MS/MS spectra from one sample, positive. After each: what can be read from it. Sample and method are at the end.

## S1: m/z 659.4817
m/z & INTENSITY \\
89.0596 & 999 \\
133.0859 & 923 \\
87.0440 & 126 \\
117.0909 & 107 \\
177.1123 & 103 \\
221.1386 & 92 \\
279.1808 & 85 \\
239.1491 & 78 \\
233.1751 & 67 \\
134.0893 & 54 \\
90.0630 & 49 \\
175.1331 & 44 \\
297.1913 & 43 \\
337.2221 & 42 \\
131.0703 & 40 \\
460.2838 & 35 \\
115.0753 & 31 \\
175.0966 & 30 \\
By mass alone: 117.0909 C6H13O2+, 89.0596 C4H9O2+, 87.0440 C4H7O2+. Often a marker: 89.0596 (polyethylene glycol unit); isomers are possible. RT 10.8 min.

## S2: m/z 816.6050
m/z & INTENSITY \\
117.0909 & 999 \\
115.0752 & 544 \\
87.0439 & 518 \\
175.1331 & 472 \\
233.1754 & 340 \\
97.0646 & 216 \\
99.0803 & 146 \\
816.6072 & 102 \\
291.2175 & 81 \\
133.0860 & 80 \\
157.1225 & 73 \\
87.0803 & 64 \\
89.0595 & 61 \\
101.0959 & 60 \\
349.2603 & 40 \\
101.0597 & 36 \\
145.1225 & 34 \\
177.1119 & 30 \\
Ion formula probably C41H86NO14+. RT 10.9 min.

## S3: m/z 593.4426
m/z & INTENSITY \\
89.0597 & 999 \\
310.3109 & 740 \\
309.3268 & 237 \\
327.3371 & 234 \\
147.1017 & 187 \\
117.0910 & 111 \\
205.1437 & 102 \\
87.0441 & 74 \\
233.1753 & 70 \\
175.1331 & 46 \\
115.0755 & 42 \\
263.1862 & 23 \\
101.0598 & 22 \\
By mass alone: 147.1017 C7H15O3+, 117.0910 C6H13O2+, 89.0597 C4H9O2+. Often a marker: 89.0597 (polyethylene glycol unit); isomers are possible. RT 10.9 min.

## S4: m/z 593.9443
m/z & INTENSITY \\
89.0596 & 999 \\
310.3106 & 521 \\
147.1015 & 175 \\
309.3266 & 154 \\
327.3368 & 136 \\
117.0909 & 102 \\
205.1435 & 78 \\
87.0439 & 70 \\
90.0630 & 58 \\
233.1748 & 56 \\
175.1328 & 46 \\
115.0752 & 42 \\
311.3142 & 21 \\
By mass alone: 147.1015 C7H15O3+, 117.0909 C6H13O2+, 89.0596 C4H9O2+. Often a marker: 89.0596 (polyethylene glycol unit); isomers are possible. RT 10.9 min.

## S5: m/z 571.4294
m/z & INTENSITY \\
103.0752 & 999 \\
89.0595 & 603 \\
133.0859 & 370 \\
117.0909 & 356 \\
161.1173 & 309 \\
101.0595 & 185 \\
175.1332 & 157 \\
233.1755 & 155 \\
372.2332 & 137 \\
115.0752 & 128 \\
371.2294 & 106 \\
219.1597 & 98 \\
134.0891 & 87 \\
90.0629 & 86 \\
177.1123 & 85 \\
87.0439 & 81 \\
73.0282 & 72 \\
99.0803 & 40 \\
By mass alone: 117.0909 C6H13O2+, 103.0752 C5H11O2+, 89.0595 C4H9O2+. Often a marker: 89.0595 (polyethylene glycol unit); isomers are possible. RT 10.9 min.

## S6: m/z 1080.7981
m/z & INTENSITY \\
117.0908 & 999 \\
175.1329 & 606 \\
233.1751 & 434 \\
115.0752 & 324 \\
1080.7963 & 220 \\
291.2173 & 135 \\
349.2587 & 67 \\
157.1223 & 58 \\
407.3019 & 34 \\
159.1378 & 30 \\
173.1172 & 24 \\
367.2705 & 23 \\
[M+NH4]+ of C54H110O19; best candidate, uncertain: CC(O)COC(C)COC(C)COC(C)COC(C)COC(C)COC(C)COC(C)COC(C)COC(C)COC(C)COC(C)COC(C)COC(C)COC(C)COC(C)COC(C)COC(C)CO. Likely class: Organooxygen compounds. RT 10.9 min.
Ranked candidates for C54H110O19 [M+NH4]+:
  CC(O)COC(C)COC(C)COC(C)COC(C)COC(C)COC(C)COC(C)COC(C)COC(C)COC(C)COC(C)COC(C)COC(C)COC(C)COC(C)COC(C)COC(C)CO (0.61)
  none of these (0.39)

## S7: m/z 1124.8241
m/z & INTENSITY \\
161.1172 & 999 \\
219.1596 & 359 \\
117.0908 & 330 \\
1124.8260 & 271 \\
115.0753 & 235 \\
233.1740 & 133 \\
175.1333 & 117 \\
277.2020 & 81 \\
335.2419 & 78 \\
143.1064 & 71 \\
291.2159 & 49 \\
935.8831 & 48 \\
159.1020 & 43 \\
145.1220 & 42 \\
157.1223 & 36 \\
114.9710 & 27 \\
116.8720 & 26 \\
By mass alone: 161.1172 C8H17O3+, 117.0908 C6H13O2+, 115.0753 C6H11O2+. RT 11.0 min.

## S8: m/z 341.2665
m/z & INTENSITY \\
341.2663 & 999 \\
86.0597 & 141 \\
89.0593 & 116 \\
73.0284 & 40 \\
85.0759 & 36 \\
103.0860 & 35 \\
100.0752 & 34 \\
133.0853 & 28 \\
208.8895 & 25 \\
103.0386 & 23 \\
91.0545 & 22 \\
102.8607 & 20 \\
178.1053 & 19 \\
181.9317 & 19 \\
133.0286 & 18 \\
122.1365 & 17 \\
Composition C18H38NaO4+; not identified further. Another ion of the same compound would help confirm this. RT 11.0 min.

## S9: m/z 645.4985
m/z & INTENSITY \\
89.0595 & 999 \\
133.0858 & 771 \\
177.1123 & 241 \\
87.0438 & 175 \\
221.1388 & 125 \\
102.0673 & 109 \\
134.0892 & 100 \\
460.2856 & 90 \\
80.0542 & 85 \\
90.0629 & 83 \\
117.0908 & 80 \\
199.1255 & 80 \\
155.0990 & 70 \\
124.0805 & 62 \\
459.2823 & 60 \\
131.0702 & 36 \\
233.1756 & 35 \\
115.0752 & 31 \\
Likely formula C32H66O11 ([M+NH4]+, ion C32H70NO11+). The selected precursor is its M+1 isotope peak. RT 11.0 min.

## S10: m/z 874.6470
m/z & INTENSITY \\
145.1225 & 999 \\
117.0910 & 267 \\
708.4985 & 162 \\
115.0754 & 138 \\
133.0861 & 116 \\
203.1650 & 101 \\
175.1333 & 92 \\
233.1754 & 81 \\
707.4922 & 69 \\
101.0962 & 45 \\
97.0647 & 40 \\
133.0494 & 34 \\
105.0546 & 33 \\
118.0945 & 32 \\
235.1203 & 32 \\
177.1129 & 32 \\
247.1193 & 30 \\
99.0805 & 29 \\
By mass alone: 145.1225 C8H17O2+, 117.0910 C6H13O2+, 115.0754 C6H11O2+. RT 11.1 min.

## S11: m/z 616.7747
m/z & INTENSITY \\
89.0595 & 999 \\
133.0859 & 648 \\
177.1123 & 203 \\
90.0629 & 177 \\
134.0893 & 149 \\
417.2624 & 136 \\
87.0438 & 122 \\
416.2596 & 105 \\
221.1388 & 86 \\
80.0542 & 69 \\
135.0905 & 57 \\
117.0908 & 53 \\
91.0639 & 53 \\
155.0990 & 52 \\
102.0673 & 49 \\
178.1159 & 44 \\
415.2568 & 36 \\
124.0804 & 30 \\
By mass alone: 117.0908 C6H13O2+, 89.0595 C4H9O2+, 87.0438 C4H7O2+. Often a marker: 89.0595 (polyethylene glycol unit); isomers are possible. RT 11.1 min.

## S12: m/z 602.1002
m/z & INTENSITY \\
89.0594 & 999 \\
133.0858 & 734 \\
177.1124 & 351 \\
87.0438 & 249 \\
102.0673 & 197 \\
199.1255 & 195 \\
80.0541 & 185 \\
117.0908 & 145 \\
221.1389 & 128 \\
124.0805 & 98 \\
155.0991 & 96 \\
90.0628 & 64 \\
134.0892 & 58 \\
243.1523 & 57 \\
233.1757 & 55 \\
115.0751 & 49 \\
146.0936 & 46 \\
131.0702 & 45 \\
By mass alone: 117.0908 C6H13O2+, 89.0594 C4H9O2+, 87.0438 C4H7O2+. Often a marker: 89.0594 (polyethylene glycol unit); isomers are possible. RT 11.1 min.

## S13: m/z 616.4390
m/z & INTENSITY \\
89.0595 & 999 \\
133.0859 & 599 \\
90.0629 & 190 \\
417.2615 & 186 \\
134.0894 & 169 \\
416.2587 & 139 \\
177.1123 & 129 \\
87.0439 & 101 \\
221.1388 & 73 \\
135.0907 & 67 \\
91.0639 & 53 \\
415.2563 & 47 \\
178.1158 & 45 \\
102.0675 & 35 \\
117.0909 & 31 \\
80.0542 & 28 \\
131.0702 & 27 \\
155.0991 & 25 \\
By mass alone: 89.0595 C4H9O2+, 87.0439 C4H7O2+. Often a marker: 89.0595 (polyethylene glycol unit); isomers are possible. RT 11.1 min.

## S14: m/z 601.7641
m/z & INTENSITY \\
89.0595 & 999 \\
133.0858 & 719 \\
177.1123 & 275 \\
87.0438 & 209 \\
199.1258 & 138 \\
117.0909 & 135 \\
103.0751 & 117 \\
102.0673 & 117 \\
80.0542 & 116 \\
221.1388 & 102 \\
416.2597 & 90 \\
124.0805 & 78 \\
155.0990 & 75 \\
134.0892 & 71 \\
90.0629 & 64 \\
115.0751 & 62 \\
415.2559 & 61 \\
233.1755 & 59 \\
By mass alone: 117.0909 C6H13O2+, 89.0595 C4H9O2+, 87.0438 C4H7O2+. Often a marker: 89.0595 (polyethylene glycol unit); isomers are possible. RT 11.1 min.

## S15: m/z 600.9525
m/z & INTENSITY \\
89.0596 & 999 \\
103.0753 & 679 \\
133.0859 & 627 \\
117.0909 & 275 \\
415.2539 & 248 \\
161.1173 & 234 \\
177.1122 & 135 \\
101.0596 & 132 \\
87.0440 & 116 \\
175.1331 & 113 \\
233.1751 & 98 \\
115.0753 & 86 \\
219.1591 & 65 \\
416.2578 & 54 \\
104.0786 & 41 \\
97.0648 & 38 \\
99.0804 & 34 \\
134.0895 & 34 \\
By mass alone: 117.0909 C6H13O2+, 103.0753 C5H11O2+, 89.0596 C4H9O2+. Often a marker: 89.0596 (polyethylene glycol unit); isomers are possible. RT 11.1 min.

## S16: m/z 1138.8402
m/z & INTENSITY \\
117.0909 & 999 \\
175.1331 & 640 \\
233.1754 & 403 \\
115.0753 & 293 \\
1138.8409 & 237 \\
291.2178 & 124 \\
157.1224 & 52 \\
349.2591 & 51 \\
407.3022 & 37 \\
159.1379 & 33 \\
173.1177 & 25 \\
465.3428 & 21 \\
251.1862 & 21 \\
[M+NH4]+ of C57H116O20; best candidate, uncertain: CC(O)COC(C)COC(C)COC(C)COC(C)COC(C)COC(C)COC(C)COC(C)COC(C)COC(C)COC(C)COC(C)COC(C)COC(C)COC(C)COC(C)COC(C)COC(C)CO. RT 11.1 min.
Ranked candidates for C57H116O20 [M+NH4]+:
  CC(O)COC(C)COC(C)COC(C)COC(C)COC(C)COC(C)COC(C)COC(C)COC(C)COC(C)COC(C)COC(C)COC(C)COC(C)COC(C)COC(C)COC(C)COC(C)CO (0.59)
  none of these (0.41)

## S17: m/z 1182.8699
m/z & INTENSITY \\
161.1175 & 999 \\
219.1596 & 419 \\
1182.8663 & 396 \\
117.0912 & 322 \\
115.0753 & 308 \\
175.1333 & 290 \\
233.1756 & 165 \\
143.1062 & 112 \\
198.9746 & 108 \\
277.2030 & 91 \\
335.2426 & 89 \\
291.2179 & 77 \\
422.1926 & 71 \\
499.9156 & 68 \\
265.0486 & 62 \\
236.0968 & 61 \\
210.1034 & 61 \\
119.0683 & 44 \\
By mass alone: 161.1175 C8H17O3+, 117.0912 C6H13O2+, 115.0753 C6H11O2+. RT 11.1 min.

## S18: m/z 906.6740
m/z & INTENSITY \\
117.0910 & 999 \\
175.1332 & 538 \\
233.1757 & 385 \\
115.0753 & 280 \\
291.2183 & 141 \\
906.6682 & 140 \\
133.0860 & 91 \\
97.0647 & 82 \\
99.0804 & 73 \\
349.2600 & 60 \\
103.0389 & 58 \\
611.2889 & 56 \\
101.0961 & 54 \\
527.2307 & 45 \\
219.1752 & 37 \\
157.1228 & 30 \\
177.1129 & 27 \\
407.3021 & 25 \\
Tentatively CC(O)COC(C)COC(C)COC(C)COC(C)COC(C)COC(C)COC(C)COC(C)COC(C)COC(C)COC(C)COC(C)COC(C)COC(C)CO or a related isomer (C45H92O16, [M+NH4]+). Likely class: Organooxygen compounds. RT 11.1 min.
Ranked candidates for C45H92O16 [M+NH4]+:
  CC(O)COC(C)COC(C)COC(C)COC(C)COC(C)COC(C)COC(C)COC(C)COC(C)COC(C)COC(C)COC(C)COC(C)COC(C)CO (0.44)
  none of these (0.56)

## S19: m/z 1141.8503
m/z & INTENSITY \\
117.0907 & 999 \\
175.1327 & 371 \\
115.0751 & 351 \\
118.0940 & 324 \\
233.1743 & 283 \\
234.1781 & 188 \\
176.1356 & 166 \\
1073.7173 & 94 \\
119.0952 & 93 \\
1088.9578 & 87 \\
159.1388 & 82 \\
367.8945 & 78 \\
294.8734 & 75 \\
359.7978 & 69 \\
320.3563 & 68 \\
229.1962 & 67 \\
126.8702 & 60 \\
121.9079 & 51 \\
By mass alone: 117.0907 C6H13O2+, 115.0751 C6H11O2+. RT 11.1 min.

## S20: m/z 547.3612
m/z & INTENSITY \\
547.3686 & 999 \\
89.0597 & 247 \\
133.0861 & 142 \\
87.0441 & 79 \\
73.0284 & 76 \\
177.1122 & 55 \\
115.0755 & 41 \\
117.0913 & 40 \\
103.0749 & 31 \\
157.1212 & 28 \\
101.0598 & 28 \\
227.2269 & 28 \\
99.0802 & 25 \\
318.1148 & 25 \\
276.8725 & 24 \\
Ranked ion formulas (unconfirmed): C30H52NaO7+ (score 0.58, explains 80%); C27H51N2O9+ (score 0.09, explains 80%). Top candidate: [M+Na]+ of C30H52O7. By mass alone: 89.0597 C4H9O2+, 87.0441 C4H7O2+, 73.0284 C3H5O2+. Often a marker: 89.0597 (polyethylene glycol unit); isomers are possible. RT 11.2 min.

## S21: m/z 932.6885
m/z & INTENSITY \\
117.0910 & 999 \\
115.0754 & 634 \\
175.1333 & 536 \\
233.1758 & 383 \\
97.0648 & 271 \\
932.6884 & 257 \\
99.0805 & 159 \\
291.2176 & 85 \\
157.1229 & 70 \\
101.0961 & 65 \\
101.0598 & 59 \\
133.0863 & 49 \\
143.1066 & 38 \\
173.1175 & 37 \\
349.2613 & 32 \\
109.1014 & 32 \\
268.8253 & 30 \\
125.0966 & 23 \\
By mass alone: 117.0910 C6H13O2+, 115.0754 C6H11O2+, 97.0648 C6H9O+. RT 11.2 min.

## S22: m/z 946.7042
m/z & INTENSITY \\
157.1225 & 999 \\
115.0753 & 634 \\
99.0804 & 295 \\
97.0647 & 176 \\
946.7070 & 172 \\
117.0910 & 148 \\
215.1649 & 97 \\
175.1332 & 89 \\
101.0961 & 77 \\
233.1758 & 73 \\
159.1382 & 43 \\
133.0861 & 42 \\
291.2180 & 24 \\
Ion formula probably C48H100NO16+. RT 11.2 min.
Ranked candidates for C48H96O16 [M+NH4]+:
  C=CCOCC(C)OCC(C)OCC(C)OCC(C)OCC(C)OCC(C)OCC(C)OCC(C)OCC(C)OCC(C)OCC(C)OCC(C)OCC(C)OCC(C)OCC(C)O (in silico) (0.10)
  C=CCOC(C)COC(C)COC(C)COC(C)COC(C)COC(C)COC(C)COC(C)COC(C)COC(C)COC(C)COC(C)COC(C)COC(C)COC(C)CO (in silico) (0.04)
  none of these (0.86)

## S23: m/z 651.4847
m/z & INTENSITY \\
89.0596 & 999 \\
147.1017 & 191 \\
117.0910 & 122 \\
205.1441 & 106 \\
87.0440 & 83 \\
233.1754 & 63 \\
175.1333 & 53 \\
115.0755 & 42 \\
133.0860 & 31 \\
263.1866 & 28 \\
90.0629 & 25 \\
Ranked ion formulas (unconfirmed): C38H67O8+ (score 0.84, explains 88%). Top candidate: [M+H]+ of C38H66O8. By mass alone: 147.1017 C7H15O3+, 117.0910 C6H13O2+, 89.0596 C4H9O2+. Often a marker: 89.0596 (polyethylene glycol unit); isomers are possible. RT 11.2 min.

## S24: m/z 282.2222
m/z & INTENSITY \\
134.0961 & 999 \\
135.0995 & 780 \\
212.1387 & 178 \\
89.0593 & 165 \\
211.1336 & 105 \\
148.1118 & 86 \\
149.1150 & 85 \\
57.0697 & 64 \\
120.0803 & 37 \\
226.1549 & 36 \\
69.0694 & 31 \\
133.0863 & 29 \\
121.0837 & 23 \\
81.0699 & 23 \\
Likely formula C20H27N ([M+H]+, ion C20H28N+). Much of the strong signal is not assigned to this ion. RT 11.3 min.

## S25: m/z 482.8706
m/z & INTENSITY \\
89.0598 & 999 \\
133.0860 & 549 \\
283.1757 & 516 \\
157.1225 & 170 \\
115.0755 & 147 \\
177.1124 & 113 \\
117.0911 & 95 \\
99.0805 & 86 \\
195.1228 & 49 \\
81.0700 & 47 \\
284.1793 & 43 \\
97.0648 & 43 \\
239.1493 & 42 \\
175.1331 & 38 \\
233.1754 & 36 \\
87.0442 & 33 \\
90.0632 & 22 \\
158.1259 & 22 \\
By mass alone: 157.1225 C9H17O2+, 115.0755 C6H11O2+, 89.0598 C4H9O2+. Often a marker: 89.0598 (polyethylene glycol unit); isomers are possible. RT 11.3 min.

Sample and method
Organism: Escherichia coli
Instrument: Orbitrap ID-X
Extract: XAD resin
Medium: M20
Method: Orbitrap ID-X LC-MS/MS
Project: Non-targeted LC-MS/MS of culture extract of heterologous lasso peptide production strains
